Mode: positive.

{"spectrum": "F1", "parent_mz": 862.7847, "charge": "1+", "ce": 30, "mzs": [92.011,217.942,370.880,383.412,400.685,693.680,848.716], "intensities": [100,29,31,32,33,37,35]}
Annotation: Ion formula probably C54H104NO6+. Observed at 17.9 min.

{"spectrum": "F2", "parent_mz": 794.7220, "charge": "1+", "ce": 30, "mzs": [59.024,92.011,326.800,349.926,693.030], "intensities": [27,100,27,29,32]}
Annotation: Ion formula probably C49H96NO6+. A better scan would help confirm this. Some main peaks are unassigned, so the spectrum may be mixed. Observed at 17.9 min.

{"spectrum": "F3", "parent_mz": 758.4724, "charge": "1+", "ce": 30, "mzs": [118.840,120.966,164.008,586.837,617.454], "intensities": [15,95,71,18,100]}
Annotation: Likely formula C41H70NO8P ([M+Na]+, ion C41H70NNaO8P+). Class: Glycerophospholipids. (p = 0.88). Observed at 17.9 min.

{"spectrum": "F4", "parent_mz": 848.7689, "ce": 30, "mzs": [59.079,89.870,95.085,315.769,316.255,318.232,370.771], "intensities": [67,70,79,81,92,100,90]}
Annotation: Ion formula probably C53H102NO6+. Some main peaks are unassigned, so the spectrum may be mixed. Observed at 17.9 min.

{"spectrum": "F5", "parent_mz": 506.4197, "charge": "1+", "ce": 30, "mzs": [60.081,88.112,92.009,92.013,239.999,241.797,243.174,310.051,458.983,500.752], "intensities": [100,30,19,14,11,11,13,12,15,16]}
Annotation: Ion formula probably C31H56NO4+. (p = 0.60). Observed at 17.9 min.

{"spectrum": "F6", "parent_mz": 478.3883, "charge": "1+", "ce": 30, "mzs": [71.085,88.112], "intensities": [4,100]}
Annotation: Ion formula probably C29H52NO4+. (p = 0.74). Observed at 17.9 min.

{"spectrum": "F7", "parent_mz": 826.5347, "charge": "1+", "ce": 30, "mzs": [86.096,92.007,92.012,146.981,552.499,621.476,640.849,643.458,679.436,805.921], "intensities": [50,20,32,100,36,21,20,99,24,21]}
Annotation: Likely formula C46H78NO8P ([M+Na]+, ion C46H78NNaO8P+). Class: Glycerophospholipids. (p = 0.75). Observed at 18.0 min.

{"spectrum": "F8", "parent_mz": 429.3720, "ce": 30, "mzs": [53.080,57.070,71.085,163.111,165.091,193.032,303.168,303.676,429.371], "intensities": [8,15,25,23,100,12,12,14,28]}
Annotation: Ion formula probably C29H49O2+. Class: Prenol lipids. (p = 0.81) The spectrum may be mixed. Observed at 18.0 min.
Candidates, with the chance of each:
Cc1c(C)c2c(c(C)c1O)CCC(C)(C=CCC(C)CCCC(C)CCCC(C)C)O2 as [M+H]+ 0.20
13-hydroxy-alpha-tocopherol, Cc1c(C)c2c(c(C)c1O)CCC(C)(CCCC(C)CCCC(C)CCCC(C)CO)O2 as [M+H-H2O]+ 0.04
Cc1c(C)c2c(c(C)c1O)CCC(C)(CCCC(C)CCCC(C)CCCC(C)(C)O)O2 as [M+H-H2O]+ 0.03
Cc1c(C)c2c(c(C)c1O)CCC(C)(CCCC(C)CCCC(C)CCC1CC1C)O2 as [M+H]+ 0.03
something else 0.70

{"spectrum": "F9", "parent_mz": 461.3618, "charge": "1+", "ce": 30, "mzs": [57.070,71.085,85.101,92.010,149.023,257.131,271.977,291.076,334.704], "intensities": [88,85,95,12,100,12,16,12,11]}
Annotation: Tentatively CC(C)CCCCCCCCOC(=O)c1ccccc1C(=O)OCCCCCCCC(C)C or a related isomer (C29H48O4, [M+H]+). Class: Benzene and substituted derivatives. (p = 0.51). Observed at 18.1 min.
Candidates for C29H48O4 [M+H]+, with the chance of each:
CC(C)CCCCCCCCOC(=O)c1ccccc1C(=O)OCCCCCCCC(C)C 0.16
1-O-decyl 2-O-undecyl benzene-1,2-dicarboxylate, CCCCCCCCCCCOC(=O)c1ccccc1C(=O)OCCCCCCCCCC 0.08
CC(C)CCCCCCCCCCOC(=O)c1ccccc1C(=O)OCCCCCC(C)C 0.05
1-O-decyl 2-O-(9-methyldecyl) benzene-1,2-dicarboxylate, CCCCCCCCCCOC(=O)c1ccccc1C(=O)OCCCCCCCCC(C)C 0.04
2-O-(8-methylnonyl) 1-O-undecyl benzene-1,2-dicarboxylate, CCCCCCCCCCCOC(=O)c1ccccc1C(=O)OCCCCCCCC(C)C 0.03
something else 0.64

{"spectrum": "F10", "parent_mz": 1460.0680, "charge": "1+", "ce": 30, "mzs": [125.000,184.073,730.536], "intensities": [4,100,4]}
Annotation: Probably PC 32:2, C40H76NO8P, as [2M+H]+. Another ion of the same compound would help confirm this. (p = 0.82). Observed at 18.2 min.

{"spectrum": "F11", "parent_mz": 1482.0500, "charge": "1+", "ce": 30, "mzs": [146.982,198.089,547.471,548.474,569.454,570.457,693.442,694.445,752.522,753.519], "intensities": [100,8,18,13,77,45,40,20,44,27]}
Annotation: Ion formula probably C80H152N2NaO16P2+. Another ion of the same compound would help confirm this. Some main peaks are unassigned, so the spectrum may be mixed. Observed at 18.2 min.

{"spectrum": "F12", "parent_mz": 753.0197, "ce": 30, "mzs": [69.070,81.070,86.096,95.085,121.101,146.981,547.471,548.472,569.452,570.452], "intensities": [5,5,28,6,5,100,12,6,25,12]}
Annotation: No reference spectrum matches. No formula scored well. Small ions: 95.085 C7H11+, 86.096 C5H12N+, 69.070 C5H9+. Commonly read as 86.096 (leucine or isoleucine immonium), though other structures fit. The spectrum may be mixed. Observed at 18.2 min.

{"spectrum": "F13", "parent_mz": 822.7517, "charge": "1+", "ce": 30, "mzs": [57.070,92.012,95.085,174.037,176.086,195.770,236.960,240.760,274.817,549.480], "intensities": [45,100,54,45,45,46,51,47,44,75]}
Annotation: Ion formula C51H100NO6+; adduct and structure open. A better scan would help confirm this. Some main peaks are unassigned, so the spectrum may be mixed. Observed at 18.3 min.

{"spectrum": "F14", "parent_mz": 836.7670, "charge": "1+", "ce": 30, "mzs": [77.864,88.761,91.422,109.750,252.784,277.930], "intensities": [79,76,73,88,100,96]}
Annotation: Ion formula probably C52H102NO6+. A better scan would help confirm this. Some main peaks are unassigned, so the spectrum may be mixed. Observed at 18.3 min.

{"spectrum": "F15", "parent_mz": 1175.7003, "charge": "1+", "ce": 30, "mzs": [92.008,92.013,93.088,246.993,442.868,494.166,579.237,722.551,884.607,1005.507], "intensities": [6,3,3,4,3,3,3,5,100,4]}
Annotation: Tentatively GM3 d18:1/16:0, CCCCCCCCCCCCCC=CC(O)C(COC1OC(CO)C(OC2OC(CO)C(O)C(OC3(C(=O)O)CC(O)C(NC(C)=O)C(C(O)C(O)CO)O3)C2O)C(O)C1O)NC(=O)CCCCCCCCCCCCCCC or a related isomer (C57H104N2O21, [M+Na]+). Another ion of the same compound would help confirm this. (p = 0.61). Observed at 18.3 min.

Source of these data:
Organism: Mus musculus
Acquired on: Thermo Q Exactive Orbitrap
Sample: strain: 3T3-L1; treatment: even-chain fatty acid mix (FA 16:0, FA 16:1(9Z)); dose: 100 uM; time: 96 h; genotype: wild type; material: differentiated adipocytes (cultured cells)
Title: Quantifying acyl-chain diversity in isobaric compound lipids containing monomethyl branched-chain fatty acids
